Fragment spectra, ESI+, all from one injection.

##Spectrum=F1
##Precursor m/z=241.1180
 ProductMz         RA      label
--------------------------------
   99.0445        404  C5H7O2+
  107.0859        659   C8H11+
  125.0963        978  C8H13O+
  139.0754        361 C8H11O2+
  163.0867        302 C9H11N2O+
  167.0703        968 C9H11O3+
  205.1224        963
  208.0843        207 C10H12N2O3+•
  223.1074        735 C11H15N2O3+
  223.1325        999
-> Likely formula C11H16N2O4 ([M+H]+, ion C11H17N2O4+). Elutes at 273 s.

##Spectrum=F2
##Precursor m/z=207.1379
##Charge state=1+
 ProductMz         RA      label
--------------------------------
  105.0703        194    C8H9+
  119.0857        255   C9H11+
  147.0441        385
  147.0806        185 C10H11O+
  147.1169        212  C11H15+
  149.0961        159 C10H13O+
  161.0959        166 C11H13O+
  163.1117        195 C11H15O+
  189.1275        281 C13H17O+
  207.1378        999 C13H19O2+ precursor
-> Ion formula C13H19O2+; adduct and structure open. Elutes at 279 s.

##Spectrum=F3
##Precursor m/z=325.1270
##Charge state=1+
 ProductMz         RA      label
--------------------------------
  173.0960        128 C12H13O+
  187.1123        109 C13H15O+
  191.1069         99 C12H15O2+
  215.1066        128
  233.1168        106 C14H17O3+
  243.1014        119
  261.1125        143
  279.1204        116 C13H20NaO5+
  307.1186        251
  325.1260        999 C14H22NaO7+ precursor
-> Likely formula C14H22O7 ([M+Na]+, ion C14H22NaO7+). This scan alone may not settle the call. Elutes at 248 s.

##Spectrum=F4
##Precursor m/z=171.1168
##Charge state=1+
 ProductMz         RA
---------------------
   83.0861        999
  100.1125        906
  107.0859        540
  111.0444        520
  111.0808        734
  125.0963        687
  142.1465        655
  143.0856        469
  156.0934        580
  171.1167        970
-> Best ion formula, uncertain: C13H15+. Elutes at 264 s.

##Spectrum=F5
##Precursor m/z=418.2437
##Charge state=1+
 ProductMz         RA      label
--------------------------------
  163.1117        243 C11H15O+
  181.1221        262 C11H17O2+
  191.0703        130 C11H11O3+
  283.1696        131 C19H23O2+
  287.1636        127 C18H23O3+
  301.1794        358 C19H25O3+
  311.1638        171
  319.1889        150
  329.1745        724 C20H25O4+
  347.1852        999 C20H27O5+
-> Best ion formula, uncertain: C20H36NO8+. Elutes at 281 s.

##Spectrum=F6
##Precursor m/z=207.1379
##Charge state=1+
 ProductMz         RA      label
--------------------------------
  105.0703         99    C8H9+
  119.0858        117   C9H11+
  143.0856         79  C11H11+
  147.0440        546
  147.0804         82 C10H11O+
  147.1168         74  C11H15+
  161.0961         69 C11H13O+
  163.1117        208 C11H15O+
  189.1273        170 C13H17O+
  207.1379        999 C13H19O2+ precursor
-> Ion formula C13H19O2+; adduct and structure open. Elutes at 267 s.

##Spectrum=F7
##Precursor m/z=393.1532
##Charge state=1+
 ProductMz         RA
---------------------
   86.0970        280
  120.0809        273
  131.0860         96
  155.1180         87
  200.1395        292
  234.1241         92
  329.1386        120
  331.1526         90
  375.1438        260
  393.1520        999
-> Precursor loses H2O to 375.1438, CH2O2 + H2O to 329.1386. Small ions: 155.1180 C8H15N2O+, 120.0809 C8H10N+, 86.0970 C5H12N+. Commonly read as 120.0809 (phenylalanine immonium), 86.0970 (leucine or isoleucine immonium), though other structures fit. Formula candidates: C19H22N4NaO4+ (score 0.11, explains 92%); C14H26N4O7P+ (score 0.11, explains 96%); C15H26ClN4O6+ (score 0.09, explains 96%). Elutes at 269 s.

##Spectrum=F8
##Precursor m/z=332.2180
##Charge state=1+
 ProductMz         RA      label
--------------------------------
   86.0970        637  C5H12N+
   87.0558         68 C3H7N2O+
  132.1020        129 C6H14NO2+
  173.1284        999 C8H17N2O2+
  201.1233        323 C9H17N2O3+
  219.1340        203 C9H19N2O4+
  251.1271         58
  279.1225         76
  297.1328         80
  332.2204         68 C15H30N3O5+ precursor
-> [M+H]+ of C15H29N3O5; a weak lead is Ser-Ile-Leu, CCC(C)C(NC(=O)C(N)CO)C(=O)NC(CC(C)C)C(=O)O or something close to it. Likely class: Carboxylic acids and derivatives. Elutes at 253 s.
Structure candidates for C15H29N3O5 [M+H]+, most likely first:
Ser-Ile-Ile, CCC(C)C(NC(=O)C(NC(=O)C(N)CO)C(C)CC)C(=O)O 16%
Ser-Ile-Leu, CCC(C)C(NC(=O)C(N)CO)C(=O)NC(CC(C)C)C(=O)O 10%
Ser-Leu-Leu, CC(C)CC(NC(=O)C(CC(C)C)NC(=O)C(N)CO)C(=O)O 4%
Ser-Leu-Ile, CCC(C)C(NC(=O)C(CC(C)C)NC(=O)C(N)CO)C(=O)O 4%
none of these 66%

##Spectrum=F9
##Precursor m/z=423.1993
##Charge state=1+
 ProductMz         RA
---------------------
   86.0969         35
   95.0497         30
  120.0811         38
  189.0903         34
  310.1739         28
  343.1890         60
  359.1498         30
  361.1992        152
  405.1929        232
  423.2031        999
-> Small ions: 120.0811 C8H10N+, 95.0497 C6H7O+, 86.0969 C5H12N+. Commonly read as 120.0811 (phenylalanine immonium), 86.0969 (leucine or isoleucine immonium), though other structures fit. Elutes at 278 s.

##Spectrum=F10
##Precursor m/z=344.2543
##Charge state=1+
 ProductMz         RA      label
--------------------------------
   86.0970        999  C5H12N+
   89.0601         40
  185.1648        672 C10H21N2O+
  199.1805        131 C11H23N2O+
  213.1599        209 C11H21N2O2+
  231.1716         46 C11H23N2O3+
  263.1284         70
  291.1230         85
  309.0970         48
  309.1336         95
-> [M+H]+ of C17H33N3O4; a weak lead is Val-Leu-Ile, CCC(C)C(NC(=O)C(CC(C)C)NC(=O)C(N)C(C)C)C(=O)O or something close to it. Likely class: Polypeptides. Elutes at 260 s.

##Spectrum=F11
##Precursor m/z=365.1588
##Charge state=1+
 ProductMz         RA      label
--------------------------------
  163.1120        154 C11H15O+
  175.1117         99 C12H15O+
  181.1226        127 C11H17O2+
  301.1442        125 C18H21O4+
  301.1806        155
  329.1755        253
  347.1099        100
  347.1494        147 C19H23O6+
  347.1874        123
  365.1580        999 C19H25O7+ precursor
-> Best ion formula, uncertain: C19H25O7+. Elutes at 265 s.

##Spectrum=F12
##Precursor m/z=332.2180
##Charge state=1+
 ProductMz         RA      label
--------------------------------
   86.0970        491  C5H12N+
   87.0558         79 C3H7N2O+
  128.1072         42 C7H14NO+
  132.1019         68 C6H14NO2+
  173.1285        999 C8H17N2O2+
  201.1234        229 C9H17N2O3+
  219.1341         93 C9H19N2O4+
  279.1228         65
  297.1325         64
  332.2209         61 C15H30N3O5+ precursor
-> [M+H]+ of C15H29N3O5; a weak lead is Ser-Ile-Leu, CCC(C)C(NC(=O)C(N)CO)C(=O)NC(CC(C)C)C(=O)O or something close to it. Likely class: Carboxylic acids and derivatives. Elutes at 247 s.
Structure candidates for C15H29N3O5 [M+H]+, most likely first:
Ser-Ile-Ile, CCC(C)C(NC(=O)C(NC(=O)C(N)CO)C(C)CC)C(=O)O 16%
Ser-Ile-Leu, CCC(C)C(NC(=O)C(N)CO)C(=O)NC(CC(C)C)C(=O)O 10%
Ser-Leu-Leu, CC(C)CC(NC(=O)C(CC(C)C)NC(=O)C(N)CO)C(=O)O 4%
Ser-Leu-Ile, CCC(C)C(NC(=O)C(CC(C)C)NC(=O)C(N)CO)C(=O)O 4%
none of these 66%

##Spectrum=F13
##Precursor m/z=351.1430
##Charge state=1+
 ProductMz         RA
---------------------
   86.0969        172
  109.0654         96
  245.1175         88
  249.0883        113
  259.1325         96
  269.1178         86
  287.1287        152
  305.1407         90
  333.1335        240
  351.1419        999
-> Precursor loses H2O to 333.1335, CH2O2 + H2O to 287.1287. Small ions: 109.0654 C7H9O+, 86.0969 C5H12N+. Commonly read as 86.0969 (leucine or isoleucine immonium), though other structures fit. Elutes at 273 s.

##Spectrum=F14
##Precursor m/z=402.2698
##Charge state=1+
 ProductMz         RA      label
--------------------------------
   89.0603        788  C4H9O2+
  103.0758        999 C5H11O2+
  133.0860        591
  147.1016        323 C7H15O3+
  177.1124        120 C8H17O4+
  303.1235         66
  321.1333         93
  349.1286        108
  367.1392        122
  385.2427        227 C17H37O9+
-> [M+NH4]+ of C17H36O9; a weak lead is COCCOCCOCCOCCOCCOCCOCCOCCO or something close to it. Elutes at 247 s.
Structure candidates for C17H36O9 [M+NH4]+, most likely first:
COCCOCCOCCOCCOCCOCCOCCOCCO 35%
none of these 65%

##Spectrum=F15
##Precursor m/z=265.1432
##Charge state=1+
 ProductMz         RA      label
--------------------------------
   95.0497        237   C6H7O+
  145.1012        291
  159.1166        259  C12H15+
  205.1218        236 C13H17O2+
  219.0998        232
  219.1362        253
  229.1223        281 C15H17O2+
  247.0929        320
  247.1302        437
  265.1432        999 C15H21O4+ precursor
-> Ion formula C15H21O4+; adduct and structure open. Elutes at 270 s.
Structure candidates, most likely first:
artemisinin, CC1CCC2C(C)C(=O)OC3OC4(C)CCC1C32OO4 as [M+H-H2O]+ 16%
CC1=C2CC3OC3(C)CCC3OC3(C)CC2OC1=O as [M+H]+ 5%
Michelenolide, C=C1C(=O)OC2C1CCC1(C)OC1CCC1(C)OC21 as [M+H]+ 4%
none of these 75%

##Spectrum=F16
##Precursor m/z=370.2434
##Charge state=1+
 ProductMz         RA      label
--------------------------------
   87.0446        150  C4H7O2+
   89.0603        999  C4H9O2+
  133.0860        633
  177.1122        180 C8H17O4+
  307.1178        100
  317.1385        108
  335.1124        184
  335.1499        134
  353.1227        118
  370.2440        349 C16H36NO8+ precursor
-> Likely formula C16H32O8 ([M+NH4]+, ion C16H36NO8+). This scan alone may not settle the call. Elutes at 253 s.

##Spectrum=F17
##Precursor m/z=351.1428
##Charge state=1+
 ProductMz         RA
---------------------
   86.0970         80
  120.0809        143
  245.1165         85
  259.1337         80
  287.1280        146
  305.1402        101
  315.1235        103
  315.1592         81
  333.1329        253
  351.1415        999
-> Precursor loses H2O to 333.1329, 2 H2O to 315.1235, CH2O2 + H2O to 287.1280. Small ions: 120.0809 C8H10N+, 86.0970 C5H12N+. Commonly read as 120.0809 (phenylalanine immonium), 86.0970 (leucine or isoleucine immonium), though other structures fit. Elutes at 285 s.

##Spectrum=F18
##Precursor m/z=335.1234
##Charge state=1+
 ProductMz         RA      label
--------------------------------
   79.0548         96    C6H7+
   81.0705         86    C6H9+
   97.0652        224   C6H9O+
  125.0599        785  C7H9O2+
  142.0863        999 C7H12NO2+
  273.1106        112
  281.0922        155 C16H13N2O3+
  291.1201        187
  299.1013        188
  317.1017        259
-> Best ion formula, uncertain: C16H19N2O6+. Elutes at 253 s.

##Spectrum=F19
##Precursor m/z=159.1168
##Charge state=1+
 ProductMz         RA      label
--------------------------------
   85.0290         89
  117.0701         84    C9H9+
  119.0858         91   C9H11+
  128.9509        155
  129.0699         66   C10H9+
  131.0856        176
  135.9455         84
  144.0934        204 C11H12+•
  146.9609         70
  159.1168        999 C12H15+ precursor
-> Best ion formula, uncertain: C12H15+. Elutes at 268 s.

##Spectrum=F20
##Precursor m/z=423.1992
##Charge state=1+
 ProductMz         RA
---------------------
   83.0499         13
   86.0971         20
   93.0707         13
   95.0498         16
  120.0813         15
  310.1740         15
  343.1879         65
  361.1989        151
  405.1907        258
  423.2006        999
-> Likely formula C20H32O8 ([M+Na]+, ion C20H32NaO8+). Elutes at 271 s.

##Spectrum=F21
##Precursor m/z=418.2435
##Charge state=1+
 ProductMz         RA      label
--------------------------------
  163.0755        109 C10H11O2+
  163.1117        189 C11H15O+
  181.1222        310 C11H17O2+
  283.1689        111 C19H23O2+
  287.1635        132 C18H23O3+
  301.1796        313 C19H25O3+
  311.1643        137
  319.1890        120
  329.1747        651 C20H25O4+
  347.1853        999 C20H27O5+
-> Best ion formula, uncertain: C20H36NO8+. Elutes at 267 s.

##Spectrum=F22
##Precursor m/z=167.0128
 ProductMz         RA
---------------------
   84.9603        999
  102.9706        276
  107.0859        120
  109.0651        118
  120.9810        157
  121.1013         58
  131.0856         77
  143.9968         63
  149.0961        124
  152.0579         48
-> Likely inorganic or metal-containing ion. Elutes at 255 s.

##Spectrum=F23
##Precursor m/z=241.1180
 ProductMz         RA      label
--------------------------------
  107.0859        367   C8H11+
  125.0963        500  C8H13O+
  151.0865        257 C8H11N2O+
  163.0867        480 C9H11N2O+
  167.0703        481 C9H11O3+
  181.0851        479
  205.1223        528
  208.0841        259 C10H12N2O3+•
  223.1079        999 C11H15N2O3+
  223.1329        560
-> Likely formula C11H16N2O4 ([M+H]+, ion C11H17N2O4+). Elutes at 279 s.

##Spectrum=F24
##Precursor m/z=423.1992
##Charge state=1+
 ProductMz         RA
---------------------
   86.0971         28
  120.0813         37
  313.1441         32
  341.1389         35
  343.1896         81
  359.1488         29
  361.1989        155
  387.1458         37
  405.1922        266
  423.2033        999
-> Small ions: 120.0813 C8H10N+, 86.0971 C5H12N+. Elutes at 266 s.

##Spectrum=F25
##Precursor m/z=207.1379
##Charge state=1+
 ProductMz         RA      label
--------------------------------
  105.0702        182    C8H9+
  119.0857        200   C9H11+
  147.0440        999
  149.0961        216 C10H13O+
  151.0754        178 C9H11O2+
  161.0960        168 C11H13O+
  163.1118        223 C11H15O+
  164.0705        375
  189.1272        295 C13H17O+
  207.1378        971 C13H19O2+ precursor
-> Ion formula C13H19O2+; adduct and structure open. Elutes at 254 s.

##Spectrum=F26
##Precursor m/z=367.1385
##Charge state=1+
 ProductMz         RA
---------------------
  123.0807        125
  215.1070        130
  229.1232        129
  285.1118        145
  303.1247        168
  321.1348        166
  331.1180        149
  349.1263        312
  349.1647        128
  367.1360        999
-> Precursor loses 2 H2O to 331.1180, CH2O2 to 321.1348. Elutes at 248 s.

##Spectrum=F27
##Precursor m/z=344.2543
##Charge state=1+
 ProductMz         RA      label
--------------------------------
   86.0970        999  C5H12N+
   89.0603         51
  185.1649        860 C10H21N2O+
  199.1807         54 C11H23N2O+
  213.1598        326 C11H21N2O2+
  231.1705         70 C11H23N2O3+
  245.1167         52
  263.1281         75
  291.1236         87
  309.1338        113
-> [M+H]+ of C17H33N3O4; a weak lead is Val-Leu-Ile, CCC(C)C(NC(=O)C(CC(C)C)NC(=O)C(N)C(C)C)C(=O)O or something close to it. Likely class: Polypeptides. Elutes at 272 s.

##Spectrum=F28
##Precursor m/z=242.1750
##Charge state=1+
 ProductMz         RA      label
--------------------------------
  105.0702         59    C8H9+
  119.0857         68   C9H11+
  128.0622         58
  131.0856        118
  143.0855        213  C11H11+
  144.0933        155 C11H12+•
  156.0934        256 C12H12+•
  159.1168        999  C12H15+
  171.1168         90  C13H15+
  189.1273        855 C13H17O+
-> Likely formula C13H20O3 ([M+NH4]+, ion C13H24NO3+). Elutes at 262 s.
Structure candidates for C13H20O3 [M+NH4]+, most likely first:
2-[3,5-bis(2-hydroxyethyl)-4-methylphenyl]ethanol, Cc1c(CCO)cc(CCO)cc1CCO 23%
none of these 77%

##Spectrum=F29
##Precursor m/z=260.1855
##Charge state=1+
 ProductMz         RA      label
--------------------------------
  100.1125        999  C6H14N+
  146.1176        874 C7H16NO2+
  165.0910         32
  179.1067         38
  183.1016         69 C10H15O3+
  207.1016         52
  225.1120         56
  228.1021         37
  243.1227         39
  260.1856        423 C13H26NO4+ precursor
-> Best ion formula, uncertain: C13H26NO4+. Likely class: Carboxylic acids and derivatives. Elutes at 284 s.

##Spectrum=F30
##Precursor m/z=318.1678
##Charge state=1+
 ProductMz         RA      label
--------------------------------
   86.0970        256
   89.0602        999  C4H9O2+
  107.0262        912 C4H8ClO+
  133.0861        620
  151.0521        569 C6H12ClO2+
  177.1124        123
  188.0707        226
  195.0783        356
  205.0983        133 C10H18ClO2+
  301.1411        814 C12H26ClO6+
-> Best ion formula, uncertain: C12H29ClNO6+. Elutes at 261 s.

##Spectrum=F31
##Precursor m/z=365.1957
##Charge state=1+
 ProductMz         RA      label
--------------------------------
  163.0754        223 C10H11O2+
  163.1117        249 C11H15O+
  181.0860        391 C10H13O3+
  301.1803        284 C19H25O3+
  329.1749        407 C20H25O4+
  330.1007        999
  347.1483        207
  347.1860        283 C20H27O5+
  348.1112        246
  365.1964        403 C20H29O6+ precursor
-> Ion formula C20H29O6+; adduct and structure open. Elutes at 274 s.

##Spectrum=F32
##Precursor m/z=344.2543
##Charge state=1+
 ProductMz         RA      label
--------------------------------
   86.0970        999  C5H12N+
  185.1649        748 C10H21N2O+
  199.1806        121 C11H23N2O+
  213.1598        279 C11H21N2O2+
  227.1756         43 C12H23N2O2+
  231.1707         64 C11H23N2O3+
  245.1860         73 C12H25N2O3+
  263.1275         39
  291.1223         41
  309.1327         64
-> [M+H]+ of C17H33N3O4; a weak lead is Val-Leu-Ile, CCC(C)C(NC(=O)C(CC(C)C)NC(=O)C(N)C(C)C)C(=O)O or something close to it. Likely class: Polypeptides. Elutes at 265 s.

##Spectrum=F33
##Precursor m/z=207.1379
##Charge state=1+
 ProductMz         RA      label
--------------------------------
  105.0703         98    C8H9+
  119.0858        141   C9H11+
  121.1014         75
  147.0441        352
  147.0805        117 C10H11O+
  147.1168        113  C11H15+
  161.0960         97 C11H13O+
  163.1117        207 C11H15O+
  189.1274        174 C13H17O+
  207.1379        999 C13H19O2+ precursor
-> Ion formula C13H19O2+; adduct and structure open. Elutes at 273 s.

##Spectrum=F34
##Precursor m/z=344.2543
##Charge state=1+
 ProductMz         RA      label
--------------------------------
   86.0970        999  C5H12N+
  185.1648        575 C10H21N2O+
  199.1805        151 C11H23N2O+
  213.1597        175 C11H21N2O2+
  227.1756         50 C12H23N2O2+
  245.1859         52 C12H25N2O3+
  263.1274         46
  291.1229         55
  309.0966         43
  309.1335         75
-> [M+H]+ of C17H33N3O4; a weak lead is Val-Leu-Ile, CCC(C)C(NC(=O)C(CC(C)C)NC(=O)C(N)C(C)C)C(=O)O or something close to it. Likely class: Polypeptides. Elutes at 254 s.

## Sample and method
Source given for the study: environmental samples
Mass spectrometer: Q Exactive
Method: IODA acquisition, positive mode
Material: seawater dissolved organic matter
Title: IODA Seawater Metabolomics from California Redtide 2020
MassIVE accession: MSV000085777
